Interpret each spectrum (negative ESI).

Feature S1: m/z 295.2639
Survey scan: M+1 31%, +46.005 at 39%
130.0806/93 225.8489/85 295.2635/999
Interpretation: Ion formula probably C19H35O2-. A better scan would help confirm this. tR 6.9 min. Collision energy 30.

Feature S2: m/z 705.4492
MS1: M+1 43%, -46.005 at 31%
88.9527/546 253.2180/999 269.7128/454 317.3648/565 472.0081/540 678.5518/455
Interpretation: Ion formula probably C40H66O8P-. A better scan would help confirm this. Some main peaks are unassigned, so the spectrum may be mixed. tR 6.9 min. Collision energy 30.

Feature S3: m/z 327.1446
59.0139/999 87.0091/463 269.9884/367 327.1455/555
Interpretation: Ion formula probably C16H23O7-. The spectrum may be mixed. tR 6.9 min. Collision energy 30.
Assigned peaks: 59.0139 C2H3O2-; 87.0091 C3H3O3-; 327.1455 precursor

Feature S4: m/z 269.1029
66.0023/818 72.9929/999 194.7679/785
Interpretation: Ion formula probably C13H17O6-. A better scan would help confirm this. The spectrum may be mixed. tR 6.9 min. Collision energy 30.

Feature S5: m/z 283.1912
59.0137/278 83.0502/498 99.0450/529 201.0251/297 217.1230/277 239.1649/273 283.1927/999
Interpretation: Tentatively 10-Hexyl-11,12-dioxatricyclo[7.2.1.01,6]dodecane-2,3-diol, CCCCCCC1OC23OC1CCC2CCC(O)C3O (C16H28O4, [M-H]-). A better scan would help confirm this. The spectrum may be mixed. tR 6.9 min. Collision energy 30.
Structure candidates for C16H28O4 [M-H]-, most likely first: 10-Hexyl-11,12-dioxatricyclo[7.2.1.01,6]dodecane-2,3-diol, CCCCCCC1OC23OC1CCC2CCC(O)C3O (0.50); not listed (0.50)
Assigned peaks: 59.0137 C2H3O2-; 83.0502 C5H7O-; 99.0450 C5H7O2-; 217.1230 C14H17O2-; 239.1649 C14H23O3-; 283.1927 precursor

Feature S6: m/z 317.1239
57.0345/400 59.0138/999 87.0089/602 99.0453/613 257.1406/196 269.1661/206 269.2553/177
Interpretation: Ion formula probably C14H21O8-. The spectrum may be mixed. tR 6.9 min. Collision energy 30.
Assigned peaks: 57.0345 C3H5O-; 59.0138 C2H3O2-; 87.0089 C3H3O3-; 99.0453 C5H7O2-

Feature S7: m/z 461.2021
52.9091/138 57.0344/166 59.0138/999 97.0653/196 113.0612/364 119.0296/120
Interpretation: The ion is C21H33O11-. A better scan would help confirm this. The spectrum may be mixed. tR 6.9 min. Collision energy 30.
Assigned peaks: 57.0344 C3H5O-; 59.0138 C2H3O2-; 97.0653 C6H9O-; 113.0612 C6H9O2-

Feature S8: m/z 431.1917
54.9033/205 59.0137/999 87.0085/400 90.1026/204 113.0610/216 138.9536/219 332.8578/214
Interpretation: Ion formula probably C20H31O10-. The spectrum may be mixed. tR 7.0 min. Collision energy 30.
Assigned peaks: 59.0137 C2H3O2-; 87.0085 C3H3O3-; 113.0610 C6H9O2-

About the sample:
Source: Caenorhabditis elegans
Instrument: Thermo Orbitrap ID-X Tribrid
Run details: method: negative mode lipidomics, C18; time: day 1 adult; medium: NGM plates with OP50, 51 mM NaCl; genotype: wild type; material: whole worms (day 1 adults); sample source: C.Elegans tissue
Title: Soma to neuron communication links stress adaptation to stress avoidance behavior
